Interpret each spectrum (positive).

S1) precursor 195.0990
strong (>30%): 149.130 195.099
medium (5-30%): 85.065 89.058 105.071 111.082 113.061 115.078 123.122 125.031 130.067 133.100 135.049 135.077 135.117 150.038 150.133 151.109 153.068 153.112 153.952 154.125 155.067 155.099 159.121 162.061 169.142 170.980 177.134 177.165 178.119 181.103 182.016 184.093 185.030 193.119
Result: Best ion formula, uncertain: C9H16NaO3+. This scan alone may not settle the call. Some main peaks are unassigned, so the spectrum may be mixed. It comes off at 245 s.

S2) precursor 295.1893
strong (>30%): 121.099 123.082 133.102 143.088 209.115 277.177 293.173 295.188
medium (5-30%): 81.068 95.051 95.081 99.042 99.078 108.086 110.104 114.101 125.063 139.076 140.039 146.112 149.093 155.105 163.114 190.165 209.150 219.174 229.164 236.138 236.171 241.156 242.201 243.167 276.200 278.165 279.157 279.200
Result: Losses from the precursor: H2O to 277.177, 3 H2O to 241.156. Low-mass fragments fit 133.102 C10H13+. It comes off at 249 s.

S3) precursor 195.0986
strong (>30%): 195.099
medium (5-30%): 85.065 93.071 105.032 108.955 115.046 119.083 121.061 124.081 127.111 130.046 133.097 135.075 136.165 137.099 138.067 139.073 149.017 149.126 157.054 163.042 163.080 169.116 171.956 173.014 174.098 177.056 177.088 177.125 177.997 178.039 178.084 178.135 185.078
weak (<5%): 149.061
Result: Best ion formula, uncertain: C9H16NaO3+. This scan alone may not settle the call. It comes off at 247 s.

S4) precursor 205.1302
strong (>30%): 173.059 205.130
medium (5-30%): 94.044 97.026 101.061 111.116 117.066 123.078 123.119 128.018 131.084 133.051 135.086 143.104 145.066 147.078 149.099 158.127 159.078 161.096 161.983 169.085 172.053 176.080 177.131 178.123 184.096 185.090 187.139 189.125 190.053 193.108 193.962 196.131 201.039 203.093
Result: Best ion formula, uncertain: C10H18N2NaO+. This ion alone may not settle the call. Some main peaks are unassigned, so the spectrum may be mixed. It comes off at 245 s.

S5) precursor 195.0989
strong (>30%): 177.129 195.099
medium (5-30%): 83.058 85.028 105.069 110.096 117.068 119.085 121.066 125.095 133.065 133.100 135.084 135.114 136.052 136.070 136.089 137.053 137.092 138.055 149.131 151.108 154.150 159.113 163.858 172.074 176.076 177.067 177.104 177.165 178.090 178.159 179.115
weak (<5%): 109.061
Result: Best ion formula, uncertain: C9H16NaO3+. This scan alone may not settle the call. It comes off at 244 s.

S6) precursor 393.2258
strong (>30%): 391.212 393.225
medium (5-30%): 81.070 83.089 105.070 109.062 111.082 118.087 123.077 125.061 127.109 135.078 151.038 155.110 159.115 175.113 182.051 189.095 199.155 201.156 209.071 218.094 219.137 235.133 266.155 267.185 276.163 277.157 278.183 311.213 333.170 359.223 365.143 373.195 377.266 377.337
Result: Best ion formula, uncertain: C20H34NaO6+. This scan alone may not settle the call. It comes off at 246 s.

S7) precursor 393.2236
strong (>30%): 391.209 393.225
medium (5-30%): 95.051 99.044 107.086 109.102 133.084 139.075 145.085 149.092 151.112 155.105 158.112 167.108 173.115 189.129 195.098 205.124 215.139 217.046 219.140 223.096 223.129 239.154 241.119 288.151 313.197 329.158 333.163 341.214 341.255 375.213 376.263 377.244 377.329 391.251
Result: Best ion formula, uncertain: C20H34NaO6+. This scan alone may not settle the call. It comes off at 248 s.

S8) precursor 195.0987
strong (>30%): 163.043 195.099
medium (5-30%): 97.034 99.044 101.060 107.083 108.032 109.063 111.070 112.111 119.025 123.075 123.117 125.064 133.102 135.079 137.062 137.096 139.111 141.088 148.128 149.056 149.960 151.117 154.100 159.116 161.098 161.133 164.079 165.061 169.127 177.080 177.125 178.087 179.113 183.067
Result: Best ion formula, uncertain: C9H16NaO3+. This scan alone may not settle the call. Some main peaks are unassigned, so the spectrum may be mixed. It comes off at 246 s.

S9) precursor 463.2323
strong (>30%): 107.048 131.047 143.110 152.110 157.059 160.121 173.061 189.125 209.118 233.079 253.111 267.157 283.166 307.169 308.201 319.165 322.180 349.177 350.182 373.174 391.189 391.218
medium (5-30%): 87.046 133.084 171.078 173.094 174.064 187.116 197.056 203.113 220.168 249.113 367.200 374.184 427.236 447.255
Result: Best ion formula, uncertain: C25H35O8+. This scan alone may not settle the call. Some main peaks are unassigned, so the spectrum may be mixed. It comes off at 245 s.

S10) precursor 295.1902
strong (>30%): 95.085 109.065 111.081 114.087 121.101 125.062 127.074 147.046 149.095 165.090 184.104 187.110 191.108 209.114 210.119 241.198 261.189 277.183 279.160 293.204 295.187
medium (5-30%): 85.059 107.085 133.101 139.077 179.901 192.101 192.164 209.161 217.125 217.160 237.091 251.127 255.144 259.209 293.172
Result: Low-mass fragments fit 133.101 C10H13+, 121.101 C9H13+, 107.085 C8H11+, 95.085 C7H11+. It comes off at 247 s.

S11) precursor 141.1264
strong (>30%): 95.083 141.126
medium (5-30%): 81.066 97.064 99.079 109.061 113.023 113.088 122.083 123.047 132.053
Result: Losses from the precursor: C3H6 to 99.079. It comes off at 246 s.

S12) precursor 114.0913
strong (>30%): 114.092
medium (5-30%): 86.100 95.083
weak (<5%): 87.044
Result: Ion formula C6H12NO+; adduct and structure open. It comes off at 248 s.

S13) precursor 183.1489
strong (>30%): 156.138 [C9H18NO+ (HCN lost)] 183.148 [C10H19N2O+ (precursor)]
medium (5-30%): 121.100 125.057 148.118 155.099 157.140 165.089 165.130 167.105
weak (<5%): 82.037 83.051 85.063 95.049 109.063 111.045 113.061 123.083 123.114 125.095 126.024 126.100 127.082 129.066 131.969 134.035 137.092 139.115 140.107 [C8H14NO+ (C2H5N lost)] 141.957 142.119 147.121 156.946 162.058 175.086 181.122
Result: Likely formula C10H18N2O ([M+H]+, ion C10H19N2O+). This scan alone may not settle the call. It comes off at 247 s.

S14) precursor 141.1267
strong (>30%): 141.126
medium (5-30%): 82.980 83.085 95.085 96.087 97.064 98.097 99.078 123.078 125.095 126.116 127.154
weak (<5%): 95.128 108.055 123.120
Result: Best ion formula, uncertain: C9H17O+. Possibly formed in the source. It comes off at 245 s.

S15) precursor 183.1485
strong (>30%): 156.137 [C9H18NO+ (HCN lost)] 183.150 [C10H19N2O+ (precursor)]
medium (5-30%): 95.051 95.084 101.078 121.060 121.103 123.080 [C8H11O+ (C2H8N2 lost)] 125.062 125.097 127.071 137.097 [C9H13O+ (CH6N2 lost)] 141.043 143.017 147.082 147.111 155.072 157.140 165.092 167.103 169.026 173.048
weak (<5%): 85.065 [C5H9O+ (C5H10N2 lost)] 101.060 109.065 [C7H9O+ (C3H10N2 lost)] 114.967 124.083 137.127 139.101 141.130 141.955 151.067 157.116 159.968 166.127 175.086
Result: Likely formula C10H18N2O ([M+H]+, ion C10H19N2O+). This scan alone may not settle the call. It comes off at 250 s.

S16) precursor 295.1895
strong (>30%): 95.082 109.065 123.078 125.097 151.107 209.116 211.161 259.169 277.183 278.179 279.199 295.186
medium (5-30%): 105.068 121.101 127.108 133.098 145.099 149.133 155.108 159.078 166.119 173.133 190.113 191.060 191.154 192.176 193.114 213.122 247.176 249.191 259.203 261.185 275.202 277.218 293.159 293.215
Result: Low-mass fragments fit 173.133 C13H17+, 149.133 C11H17+, 125.097 C8H13O+, 121.101 C9H13+. It comes off at 250 s.

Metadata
Listed for the study as a whole: Homo sapiens, environmental samples
Acquired on: maXis
Preparation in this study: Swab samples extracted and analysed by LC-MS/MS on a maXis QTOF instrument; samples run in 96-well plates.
Material: house wall surface
Dataset: Amazon skin and environmental samples
